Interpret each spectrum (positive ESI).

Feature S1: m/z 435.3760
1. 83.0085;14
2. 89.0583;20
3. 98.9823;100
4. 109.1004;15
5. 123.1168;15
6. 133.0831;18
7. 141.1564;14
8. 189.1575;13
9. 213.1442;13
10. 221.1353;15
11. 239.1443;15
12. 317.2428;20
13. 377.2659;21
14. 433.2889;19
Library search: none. No confident formula. Fragments with one fitting formula: 123.1168 C9H15+, 109.1004 C8H13+. It comes off at 437 s.

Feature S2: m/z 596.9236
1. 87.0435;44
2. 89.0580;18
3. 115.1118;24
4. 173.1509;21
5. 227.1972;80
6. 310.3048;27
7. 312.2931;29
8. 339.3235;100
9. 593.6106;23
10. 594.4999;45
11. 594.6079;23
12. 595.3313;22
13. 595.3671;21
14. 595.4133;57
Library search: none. No confident formula. Fragments with one fitting formula: 115.1118 C7H15O+, 87.0435 C4H7O2+. It comes off at 516 s.

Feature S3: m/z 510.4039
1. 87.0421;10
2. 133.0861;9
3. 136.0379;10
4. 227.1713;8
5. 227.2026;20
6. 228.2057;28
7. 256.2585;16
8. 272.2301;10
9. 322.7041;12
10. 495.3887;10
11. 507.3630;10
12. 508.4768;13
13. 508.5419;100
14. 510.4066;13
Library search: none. No confident formula. Fragments with one fitting formula: 133.0861 C6H13O3+. It comes off at 541 s.

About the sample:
Source: Homo sapiens
Mass spectrometer: maXis
Study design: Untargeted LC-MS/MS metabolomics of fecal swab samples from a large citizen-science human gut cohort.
Material: feces
Extract: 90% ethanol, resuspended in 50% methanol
Clinical group: healthy
Title: AmericanGut3K dataset
Repository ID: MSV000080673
